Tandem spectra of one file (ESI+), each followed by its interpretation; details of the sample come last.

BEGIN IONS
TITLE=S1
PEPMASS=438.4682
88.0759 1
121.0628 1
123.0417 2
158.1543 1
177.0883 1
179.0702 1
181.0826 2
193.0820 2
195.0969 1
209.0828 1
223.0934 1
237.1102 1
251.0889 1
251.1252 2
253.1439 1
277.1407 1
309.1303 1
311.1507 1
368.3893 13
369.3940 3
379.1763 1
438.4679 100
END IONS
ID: [M+H]+ of C29H59NO; a weak lead is N-pentyltetracosanamide, CCCCCCCCCCCCCCCCCCCCCCCC(=O)NCCCCC or something close to it. RT = 12.2 min.
Candidates for C29H59NO [M+H]+, with the chance of each: N-pentyltetracosanamide, CCCCCCCCCCCCCCCCCCCCCCCC(=O)NCCCCC 0.23 | CCCCCCCCCCCCCCCCCCCCCCCC(=O)NCCC(C)C (in silico) 0.03 | none of these 0.74
Assigned peaks: 88.0759 C4H10NO+ | 158.1543 C9H20NO+ | 368.3893 C24H50NO+ | 438.4679 precursor

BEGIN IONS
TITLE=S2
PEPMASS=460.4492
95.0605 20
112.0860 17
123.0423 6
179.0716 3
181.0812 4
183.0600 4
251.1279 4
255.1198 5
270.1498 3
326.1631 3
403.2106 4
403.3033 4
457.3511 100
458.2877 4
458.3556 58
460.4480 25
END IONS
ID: Tentative composition C29H59NNaO+. Another ion of the same compound would help confirm this. Some main peaks are unassigned, so the spectrum may be mixed. RT = 12.2 min

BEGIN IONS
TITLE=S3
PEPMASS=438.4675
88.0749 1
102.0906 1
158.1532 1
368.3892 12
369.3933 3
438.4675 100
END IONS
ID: [M+H]+ of C29H59NO; a weak lead is N-pentyltetracosanamide, CCCCCCCCCCCCCCCCCCCCCCCC(=O)NCCCCC or something close to it. This scan alone may not settle the call. RT = 12.2 min.
Candidates for C29H59NO [M+H]+, with the chance of each: N-pentyltetracosanamide, CCCCCCCCCCCCCCCCCCCCCCCC(=O)NCCCCC 0.30 | none of these 0.70
Assigned peaks: 88.0749 C4H10NO+ | 102.0906 C5H12NO+ | 158.1532 C9H20NO+ | 368.3892 C24H50NO+ | 438.4675 precursor

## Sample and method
Instrument: maXis
Study design: Crude synthetic mixtures of N-acyl amides, made with fatty acids of different chain lengths and unsaturation, were analysed by LC-MS/MS. The spectra serve as reference standards for reverse metabolomics searches of public datasets. There is no biological comparison.
Run type: standard
Material: synthetic N-acyl amide mixture from C24:0 fatty acid
Method: LC-MS/MS positive mode, maXis Q-ToF
Study: Synthetic mixtures of acyl amides
Repository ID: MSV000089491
